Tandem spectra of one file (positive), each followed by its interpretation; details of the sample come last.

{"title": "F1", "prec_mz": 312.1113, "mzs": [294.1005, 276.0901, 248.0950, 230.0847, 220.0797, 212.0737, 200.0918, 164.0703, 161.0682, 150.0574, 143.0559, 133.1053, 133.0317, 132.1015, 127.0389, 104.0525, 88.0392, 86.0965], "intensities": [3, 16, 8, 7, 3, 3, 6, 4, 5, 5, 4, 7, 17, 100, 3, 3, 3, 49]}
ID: Precursor loses 2 H2O to 276.0901. Tentative formulas, best first: C11H22NO7S+ (91% of fragment height). If right, neutral C11H21NO7S, [M+H]+. Under C11H22NO7S+: main product ions: 276.0901 C11H18NO5S+, 248.0950 C10H18NO4S+, 230.0847 C10H16NO3S+, 200.0918 C9H14NO4+, 150.0574 C5H12NO2S+, 133.0317 C5H9O2S+, 132.1015 C6H14NO2+, 86.0965 C5H12N+. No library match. RT = 0.4 min

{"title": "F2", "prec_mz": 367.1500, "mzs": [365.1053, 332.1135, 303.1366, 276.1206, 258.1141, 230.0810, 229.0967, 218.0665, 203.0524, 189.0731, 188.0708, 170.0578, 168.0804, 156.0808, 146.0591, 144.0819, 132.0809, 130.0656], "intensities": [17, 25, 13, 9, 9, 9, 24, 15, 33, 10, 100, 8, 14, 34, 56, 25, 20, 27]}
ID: [M+H]+ of C17H22N2O7; best candidate, uncertain: 1-beta-D-Glucopyranosyl-L-tryptophan, NC(Cc1cn(C2OC(CO)C(O)C(O)C2O)c2ccccc12)C(=O)O. Class: Nucleoside and nucleotide analogues. (p = 0.70). RT = 0.7 min.
Peak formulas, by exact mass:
- m/z 332.1135 C17H18NO6+ (loss of H2O + NH3)
- m/z 230.0810 C13H12NO3+
- m/z 229.0967 C13H13N2O2+
- m/z 218.0665 C8H12NO6+
- m/z 188.0708 C11H10NO2+
- m/z 168.0804 C12H10N+
- m/z 156.0808 C11H10N+
- m/z 146.0591 C9H8NO+
- m/z 132.0809 C9H10N+
- m/z 130.0656 C9H8N+
Structure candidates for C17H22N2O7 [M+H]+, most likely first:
- 1-beta-D-Glucopyranosyl-L-tryptophan, NC(Cc1cn(C2OC(CO)C(O)C(O)C2O)c2ccccc12)C(=O)O: 70%
- Tryptophan 2-C-mannoside, NC(Cc1c(C2OC(CO)C(O)C(O)C2O)[nH]c2ccccc12)C(=O)O: 9%
- other: 21%

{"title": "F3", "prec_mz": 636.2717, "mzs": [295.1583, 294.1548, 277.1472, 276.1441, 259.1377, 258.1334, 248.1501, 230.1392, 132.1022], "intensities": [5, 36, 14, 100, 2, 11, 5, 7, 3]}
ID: Tentative formulas, best first: C24H46NO18+ (96% of fragment height); C28H48NO11P2+ (100% of fragment height). Under C24H46NO18+: peaks explained: 294.1548 C12H24NO7+, 276.1441 C12H22NO6+, 258.1334 C12H20NO5+, 248.1501 C11H22NO5+, 230.1392 C11H20NO4+. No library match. RT = 0.4 min

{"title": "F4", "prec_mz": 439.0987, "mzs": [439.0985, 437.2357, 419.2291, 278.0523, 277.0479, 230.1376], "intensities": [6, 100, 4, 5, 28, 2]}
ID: Composition C21H20NaO9+; not identified further. Much of the strong signal is not assigned to this ion. RT = 3.5 min

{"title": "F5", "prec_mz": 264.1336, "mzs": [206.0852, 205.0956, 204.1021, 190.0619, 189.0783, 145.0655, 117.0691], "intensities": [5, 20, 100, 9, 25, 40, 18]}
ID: Small ions: 117.0691 C9H9+. Tentative formulas, best first: C13H18N3O3+ (81% of fragment height). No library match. RT = 3.0 min

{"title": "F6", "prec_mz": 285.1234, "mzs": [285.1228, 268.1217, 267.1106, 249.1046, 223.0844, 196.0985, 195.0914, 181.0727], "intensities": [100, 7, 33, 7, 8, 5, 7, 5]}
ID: Best ion formula, uncertain: C16H17N2O3+. RT = 3.0 min

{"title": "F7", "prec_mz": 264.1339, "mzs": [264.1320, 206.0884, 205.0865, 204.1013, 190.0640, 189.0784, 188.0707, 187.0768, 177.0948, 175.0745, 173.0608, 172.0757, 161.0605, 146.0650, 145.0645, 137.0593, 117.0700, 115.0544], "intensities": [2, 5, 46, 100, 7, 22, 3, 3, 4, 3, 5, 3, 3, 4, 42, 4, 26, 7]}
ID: Tentative formulas, best first: C13H18N3O3+ (75% of fragment height). Under C13H18N3O3+: fragments: 205.0865 C12H13O3+, 204.1013 C12H14NO2+, 145.0645 C10H9O+, 117.0700 C9H9+, 115.0544 C9H7+. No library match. RT = 3.1 min

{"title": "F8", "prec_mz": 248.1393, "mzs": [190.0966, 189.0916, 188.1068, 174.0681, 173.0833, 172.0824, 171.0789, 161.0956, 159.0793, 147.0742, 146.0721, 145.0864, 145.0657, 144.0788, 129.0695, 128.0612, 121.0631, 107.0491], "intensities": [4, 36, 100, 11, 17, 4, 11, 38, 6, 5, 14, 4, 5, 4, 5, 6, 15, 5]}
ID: Best ion formula, uncertain: C13H18N3O2+. This ion alone may not settle the call. (p = 0.78). RT = 3.8 min.
Peak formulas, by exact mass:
- m/z 189.0916 C12H13O2+ (loss of CH5N3)
- m/z 188.1068 C12H14NO+ (loss of CH4N2O)
- m/z 174.0681 C11H10O2+•
- m/z 173.0833 C11H11NO+•
- m/z 171.0789 C10H9N3+•
- m/z 161.0956 C11H13O+ (loss of C2H5N3O)
- m/z 146.0721 C8H8N3+
- m/z 145.0657 C10H9O+
- m/z 129.0695 C10H9+
- m/z 121.0631 C6H7N3+•
- m/z 107.0491 C7H7O+

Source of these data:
Source given for the study: food metagenome
MS platform: maXis
Preparation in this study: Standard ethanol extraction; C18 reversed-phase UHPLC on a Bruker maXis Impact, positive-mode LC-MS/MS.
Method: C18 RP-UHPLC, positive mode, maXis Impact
Extract: ethanol
Material: Nekton recovering supplement for insect eating birds
Study: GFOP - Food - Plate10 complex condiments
Tags: Global FoodOmics, GFOP, food, complex, condiment, metabolome
